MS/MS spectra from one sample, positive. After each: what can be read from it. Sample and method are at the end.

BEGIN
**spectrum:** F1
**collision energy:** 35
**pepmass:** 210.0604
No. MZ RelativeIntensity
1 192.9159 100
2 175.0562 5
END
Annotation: Reads as inorganic or metal-containing ion. This scan alone may not settle the call. RT 485 s.

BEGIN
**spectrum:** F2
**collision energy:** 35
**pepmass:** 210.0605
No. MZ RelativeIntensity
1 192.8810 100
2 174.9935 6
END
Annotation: Reads as inorganic or metal-containing ion. This scan alone may not settle the call. RT 481 s.

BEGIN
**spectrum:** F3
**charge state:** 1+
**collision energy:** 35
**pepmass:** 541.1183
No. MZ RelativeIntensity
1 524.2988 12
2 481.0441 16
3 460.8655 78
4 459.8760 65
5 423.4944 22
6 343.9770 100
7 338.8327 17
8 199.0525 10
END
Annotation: Reads as inorganic or metal-containing ion. RT 414 s.

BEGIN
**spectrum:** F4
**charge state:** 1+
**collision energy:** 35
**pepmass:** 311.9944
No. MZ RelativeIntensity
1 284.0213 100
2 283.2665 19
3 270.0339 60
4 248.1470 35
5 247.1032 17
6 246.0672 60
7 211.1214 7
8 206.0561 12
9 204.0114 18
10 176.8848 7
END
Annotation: Reads as metal adduct ion. This scan alone may not settle the call. RT 220 s.

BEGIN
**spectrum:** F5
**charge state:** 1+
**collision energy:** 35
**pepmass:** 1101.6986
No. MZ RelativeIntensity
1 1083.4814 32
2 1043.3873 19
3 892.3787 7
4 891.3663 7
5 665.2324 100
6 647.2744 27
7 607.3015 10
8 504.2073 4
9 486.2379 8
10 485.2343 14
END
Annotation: [M+H]+ of C60H92N8O11; a weak lead is Aureobasidin A, CCC(C)C1NC(=O)C2CCCN2C(=O)C(Cc2ccccc2)N(C)C(=O)C(Cc2ccccc2)NC(=O)C(C(C)C)N(C)C(=O)C(C(C)CC)OC(=O)C(C(C)(C)O)N(C)C(=O)C(CC(C)C)NC(=O)C(C(C)C)N(C)C1=O or something close to it. RT 458 s.
Peak formulas, by exact mass: m/z 665.2324 C30H33N8O10+
Ranked candidates for C60H92N8O11 [M+H]+: Aureobasidin A, CCC(C)C1NC(=O)C2CCCN2C(=O)C(Cc2ccccc2)N(C)C(=O)C(Cc2ccccc2)NC(=O)C(C(C)C)N(C)C(=O)C(C(C)CC)OC(=O)C(C(C)(C)O)N(C)C(=O)C(CC(C)C)NC(=O)C(C(C)C)N(C)C1=O, p=56%; something else, p=44%

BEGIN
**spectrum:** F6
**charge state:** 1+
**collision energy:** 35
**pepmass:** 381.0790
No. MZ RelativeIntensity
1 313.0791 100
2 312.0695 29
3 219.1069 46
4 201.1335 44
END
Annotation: Reads as inorganic or metal-containing ion. This scan alone may not settle the call. RT 394 s.

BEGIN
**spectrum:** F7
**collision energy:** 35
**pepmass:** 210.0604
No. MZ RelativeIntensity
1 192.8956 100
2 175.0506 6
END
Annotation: Reads as inorganic or metal-containing ion. This scan alone may not settle the call. RT 474 s.

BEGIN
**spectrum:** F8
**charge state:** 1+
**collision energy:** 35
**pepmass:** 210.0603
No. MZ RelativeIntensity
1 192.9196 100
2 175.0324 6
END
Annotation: Reads as inorganic or metal-containing ion. This scan alone may not settle the call. RT 471 s.

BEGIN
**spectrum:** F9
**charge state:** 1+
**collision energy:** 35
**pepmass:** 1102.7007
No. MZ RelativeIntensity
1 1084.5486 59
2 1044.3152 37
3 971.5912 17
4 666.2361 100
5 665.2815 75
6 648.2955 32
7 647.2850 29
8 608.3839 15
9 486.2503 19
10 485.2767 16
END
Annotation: [M+H]+ of C60H92N8O11; a weak lead is Aureobasidin A, CCC(C)C1NC(=O)C2CCCN2C(=O)C(Cc2ccccc2)N(C)C(=O)C(Cc2ccccc2)NC(=O)C(C(C)C)N(C)C(=O)C(C(C)CC)OC(=O)C(C(C)(C)O)N(C)C(=O)C(CC(C)C)NC(=O)C(C(C)C)N(C)C1=O or something close to it. What was isolated is the M+1 isotope of that ion. RT 246 s.

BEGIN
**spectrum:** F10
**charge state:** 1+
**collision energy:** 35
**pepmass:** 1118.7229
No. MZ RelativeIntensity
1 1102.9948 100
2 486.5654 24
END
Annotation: Best ion formula, uncertain: C60H96N9O11+. Another ion of the same compound would help confirm this. Much of the strong signal is not assigned to this ion. RT 451 s.

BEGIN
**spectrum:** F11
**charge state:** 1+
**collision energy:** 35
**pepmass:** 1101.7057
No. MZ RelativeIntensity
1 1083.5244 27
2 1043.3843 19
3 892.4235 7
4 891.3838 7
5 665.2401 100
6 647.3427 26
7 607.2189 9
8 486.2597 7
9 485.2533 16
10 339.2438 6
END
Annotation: [M+H]+ of C60H92N8O11; a weak lead is Aureobasidin A, CCC(C)C1NC(=O)C2CCCN2C(=O)C(Cc2ccccc2)N(C)C(=O)C(Cc2ccccc2)NC(=O)C(C(C)C)N(C)C(=O)C(C(C)CC)OC(=O)C(C(C)(C)O)N(C)C(=O)C(CC(C)C)NC(=O)C(C(C)C)N(C)C1=O or something close to it. This scan alone may not settle the call. RT 237 s.
Peak formulas, by exact mass: m/z 665.2401 C33H37N4O11+
Ranked candidates for C60H92N8O11 [M+H]+: Aureobasidin A, CCC(C)C1NC(=O)C2CCCN2C(=O)C(Cc2ccccc2)N(C)C(=O)C(Cc2ccccc2)NC(=O)C(C(C)C)N(C)C(=O)C(C(C)CC)OC(=O)C(C(C)(C)O)N(C)C(=O)C(CC(C)C)NC(=O)C(C(C)C)N(C)C1=O, p=52%; CCC(C)C1OC(=O)C(C(C)(C)O)N(C)C(=O)C(CC(C)C)NC(=O)C(C(C)C)N(C)C(=O)C(CC(C)C)NC(=O)C2CCCN2C(=O)C(Cc2ccccc2)N(C)C(=O)C(Cc2ccccc2)NC(=O)C(C(C)C)N(C)C1=O, p=3%; something else, p=45%

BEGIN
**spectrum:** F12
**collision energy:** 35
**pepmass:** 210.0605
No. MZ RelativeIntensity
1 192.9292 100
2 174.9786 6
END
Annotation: Reads as inorganic or metal-containing ion. This scan alone may not settle the call. RT 477 s.

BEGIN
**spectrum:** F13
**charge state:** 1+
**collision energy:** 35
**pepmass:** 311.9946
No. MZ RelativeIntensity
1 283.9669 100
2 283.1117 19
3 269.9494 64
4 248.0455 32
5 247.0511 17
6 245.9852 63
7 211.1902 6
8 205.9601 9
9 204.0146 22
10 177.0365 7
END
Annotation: Reads as inorganic or metal-containing ion. This scan alone may not settle the call. RT 294 s.

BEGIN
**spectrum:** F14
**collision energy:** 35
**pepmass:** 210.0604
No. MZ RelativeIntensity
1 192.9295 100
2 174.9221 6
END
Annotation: Reads as inorganic or metal-containing ion. This scan alone may not settle the call. RT 473 s.

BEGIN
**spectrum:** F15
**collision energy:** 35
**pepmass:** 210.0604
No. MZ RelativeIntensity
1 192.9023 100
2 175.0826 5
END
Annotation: Reads as inorganic or metal-containing ion. This scan alone may not settle the call. RT 479 s.

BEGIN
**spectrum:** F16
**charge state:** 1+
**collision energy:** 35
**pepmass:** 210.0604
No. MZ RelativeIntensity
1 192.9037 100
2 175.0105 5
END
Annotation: Reads as inorganic or metal-containing ion. This scan alone may not settle the call. RT 483 s.

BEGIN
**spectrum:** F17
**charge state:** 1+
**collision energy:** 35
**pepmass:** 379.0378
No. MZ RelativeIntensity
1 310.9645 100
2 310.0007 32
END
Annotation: Reads as inorganic or metal-containing ion. This scan alone may not settle the call. RT 440 s.

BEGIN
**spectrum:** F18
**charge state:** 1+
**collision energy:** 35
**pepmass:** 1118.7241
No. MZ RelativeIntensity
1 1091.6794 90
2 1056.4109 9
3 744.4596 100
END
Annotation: [M+NH4]+ of C60H92N8O11; a weak lead is Aureobasidin A, CCC(C)C1NC(=O)C2CCCN2C(=O)C(Cc2ccccc2)N(C)C(=O)C(Cc2ccccc2)NC(=O)C(C(C)C)N(C)C(=O)C(C(C)CC)OC(=O)C(C(C)(C)O)N(C)C(=O)C(CC(C)C)NC(=O)C(C(C)C)N(C)C1=O or something close to it. Another ion of the same compound would help confirm this. RT 453 s.

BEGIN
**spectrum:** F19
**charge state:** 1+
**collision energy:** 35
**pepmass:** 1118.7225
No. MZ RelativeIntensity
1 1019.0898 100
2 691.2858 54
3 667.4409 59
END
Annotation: Best ion formula, uncertain: C60H96N9O11+. Another ion of the same compound would help confirm this. RT 448 s.

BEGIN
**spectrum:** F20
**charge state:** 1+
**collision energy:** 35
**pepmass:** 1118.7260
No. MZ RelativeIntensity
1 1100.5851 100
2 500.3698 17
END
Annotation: Best ion formula, uncertain: C60H96N9O11+. Another ion of the same compound would help confirm this. Much of the strong signal is not assigned to this ion. RT 475 s.

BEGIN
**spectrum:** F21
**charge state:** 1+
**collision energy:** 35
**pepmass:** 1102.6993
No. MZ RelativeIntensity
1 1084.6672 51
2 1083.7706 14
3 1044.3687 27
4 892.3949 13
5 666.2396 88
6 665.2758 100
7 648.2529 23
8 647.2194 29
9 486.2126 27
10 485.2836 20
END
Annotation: [M+H]+ of C60H92N8O11; a weak lead is Aureobasidin A, CCC(C)C1NC(=O)C2CCCN2C(=O)C(Cc2ccccc2)N(C)C(=O)C(Cc2ccccc2)NC(=O)C(C(C)C)N(C)C(=O)C(C(C)CC)OC(=O)C(C(C)(C)O)N(C)C(=O)C(CC(C)C)NC(=O)C(C(C)C)N(C)C1=O or something close to it. What was isolated is the M+1 isotope of that ion. RT 184 s.

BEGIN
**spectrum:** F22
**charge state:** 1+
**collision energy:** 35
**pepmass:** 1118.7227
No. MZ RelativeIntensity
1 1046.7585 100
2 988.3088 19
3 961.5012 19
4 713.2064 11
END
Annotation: Best ion formula, uncertain: C60H96N9O11+. Another ion of the same compound would help confirm this. Much of the strong signal is not assigned to this ion. RT 470 s.

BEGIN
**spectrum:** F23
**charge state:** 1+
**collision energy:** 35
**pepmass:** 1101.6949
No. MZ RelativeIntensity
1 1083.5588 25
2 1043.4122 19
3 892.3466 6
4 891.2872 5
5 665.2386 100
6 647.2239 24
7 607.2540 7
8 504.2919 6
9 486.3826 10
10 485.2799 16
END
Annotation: [M+H]+ of C60H92N8O11; a weak lead is Aureobasidin A, CCC(C)C1NC(=O)C2CCCN2C(=O)C(Cc2ccccc2)N(C)C(=O)C(Cc2ccccc2)NC(=O)C(C(C)C)N(C)C(=O)C(C(C)CC)OC(=O)C(C(C)(C)O)N(C)C(=O)C(CC(C)C)NC(=O)C(C(C)C)N(C)C1=O or something close to it. This scan alone may not settle the call. RT 433 s.
Ranked candidates for C60H92N8O11 [M+H]+: Aureobasidin A, CCC(C)C1NC(=O)C2CCCN2C(=O)C(Cc2ccccc2)N(C)C(=O)C(Cc2ccccc2)NC(=O)C(C(C)C)N(C)C(=O)C(C(C)CC)OC(=O)C(C(C)(C)O)N(C)C(=O)C(CC(C)C)NC(=O)C(C(C)C)N(C)C1=O, p=52%; something else, p=48%

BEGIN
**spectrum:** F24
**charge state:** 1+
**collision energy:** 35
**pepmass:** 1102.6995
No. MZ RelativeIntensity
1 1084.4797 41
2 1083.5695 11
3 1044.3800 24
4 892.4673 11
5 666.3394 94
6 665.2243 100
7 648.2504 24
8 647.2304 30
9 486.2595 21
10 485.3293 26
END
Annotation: [M+H]+ of C60H92N8O11; a weak lead is Aureobasidin A, CCC(C)C1NC(=O)C2CCCN2C(=O)C(Cc2ccccc2)N(C)C(=O)C(Cc2ccccc2)NC(=O)C(C(C)C)N(C)C(=O)C(C(C)CC)OC(=O)C(C(C)(C)O)N(C)C(=O)C(CC(C)C)NC(=O)C(C(C)C)N(C)C1=O or something close to it. What was isolated is the M+1 isotope of that ion. RT 331 s.

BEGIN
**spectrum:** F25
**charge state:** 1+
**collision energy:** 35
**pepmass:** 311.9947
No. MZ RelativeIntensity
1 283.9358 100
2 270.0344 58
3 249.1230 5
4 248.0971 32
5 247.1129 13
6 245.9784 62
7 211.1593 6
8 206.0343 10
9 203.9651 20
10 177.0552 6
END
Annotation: Reads as inorganic or metal-containing ion. This scan alone may not settle the call. RT 329 s.

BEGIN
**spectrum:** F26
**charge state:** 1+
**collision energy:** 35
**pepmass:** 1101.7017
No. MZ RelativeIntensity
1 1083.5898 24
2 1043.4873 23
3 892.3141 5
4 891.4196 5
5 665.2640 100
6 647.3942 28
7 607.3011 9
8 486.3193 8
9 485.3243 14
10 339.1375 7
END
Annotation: [M+H]+ of C60H92N8O11; a weak lead is Aureobasidin A, CCC(C)C1NC(=O)C2CCCN2C(=O)C(Cc2ccccc2)N(C)C(=O)C(Cc2ccccc2)NC(=O)C(C(C)C)N(C)C(=O)C(C(C)CC)OC(=O)C(C(C)(C)O)N(C)C(=O)C(CC(C)C)NC(=O)C(C(C)C)N(C)C1=O or something close to it. This scan alone may not settle the call. RT 295 s.
Ranked candidates for C60H92N8O11 [M+H]+: Aureobasidin A, CCC(C)C1NC(=O)C2CCCN2C(=O)C(Cc2ccccc2)N(C)C(=O)C(Cc2ccccc2)NC(=O)C(C(C)C)N(C)C(=O)C(C(C)CC)OC(=O)C(C(C)(C)O)N(C)C(=O)C(CC(C)C)NC(=O)C(C(C)C)N(C)C1=O, p=52%; CCC(C)C1OC(=O)C(C(C)(C)O)N(C)C(=O)C(CC(C)C)NC(=O)C(C(C)C)N(C)C(=O)C(CC(C)C)NC(=O)C2CCCN2C(=O)C(Cc2ccccc2)N(C)C(=O)C(Cc2ccccc2)NC(=O)C(C(C)C)N(C)C1=O, p=10%; CCC(C)C1N=C(O)C2CCCN2C(=O)C(C(O)c2ccccc2)N(C)C(=O)C(Cc2ccccc2)N=C(O)C(C(C)C)N(C)C(=O)C(C(C)CC)OC(=O)C(C(C)C)N(C)C(=O)C(CC(C)C)N=C(O)C(C(C)C)N(C)C1=O, p=5%; CCC(C)C1NC(=O)C2CCCN2C(=O)C(Cc2ccccc2)N(C)C(=O)C(Cc2ccccc2)NC(=O)C(C(C)C)N(C)C(=O)C(C(C)CC)OC(=O)C(C(O)CC)N(C)C(=O)C(CC(C)C)NC(=O)C(C(C)C)N(C)C1=O, p=4%; CCC(C)C1NC(=O)C2CCCN2C(=O)C(Cc2ccccc2)N(C)C(=O)C(Cc2ccccc2)NC(=O)C(C(C)C)N(C)C(=O)C(C(C)CC)OC(=O)C(C(C)CO)N(C)C(=O)C(CC(C)C)NC(=O)C(C(C)C)N(C)C1=O, p=3%; something else, p=26%

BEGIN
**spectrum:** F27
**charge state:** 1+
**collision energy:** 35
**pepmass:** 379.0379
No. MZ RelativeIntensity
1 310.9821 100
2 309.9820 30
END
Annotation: Reads as inorganic or metal-containing ion. This scan alone may not settle the call. RT 444 s.

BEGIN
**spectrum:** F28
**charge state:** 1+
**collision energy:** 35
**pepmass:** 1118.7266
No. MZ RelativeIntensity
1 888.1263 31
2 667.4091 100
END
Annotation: [M+NH4]+ of C60H92N8O11; a weak lead is Aureobasidin A, CCC(C)C1NC(=O)C2CCCN2C(=O)C(Cc2ccccc2)N(C)C(=O)C(Cc2ccccc2)NC(=O)C(C(C)C)N(C)C(=O)C(C(C)CC)OC(=O)C(C(C)(C)O)N(C)C(=O)C(CC(C)C)NC(=O)C(C(C)C)N(C)C1=O or something close to it. Another ion of the same compound would help confirm this. RT 472 s.

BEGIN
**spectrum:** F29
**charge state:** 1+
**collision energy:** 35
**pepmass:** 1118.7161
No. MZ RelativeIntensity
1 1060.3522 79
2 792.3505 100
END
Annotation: Best ion formula, uncertain: C60H96N9O11+. Another ion of the same compound would help confirm this. RT 438 s.
Peak formulas, by exact mass: m/z 792.3505 C39H50N7O11+

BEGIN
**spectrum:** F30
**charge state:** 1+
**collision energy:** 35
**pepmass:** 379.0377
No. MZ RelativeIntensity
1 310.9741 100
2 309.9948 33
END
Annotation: Reads as inorganic or metal-containing ion. This scan alone may not settle the call. RT 433 s.

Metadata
Species named by the depositors: Brassica oleracea var. capitata
MS platform: LTQ-FT (Thermo Fisher Scientific)
Sample: tissue: leaf; organism: Brassica oleracea var. capitata; cultivar: Satsuki Jouou
Title: Comparison of leaf metabolites among cabbage varieties
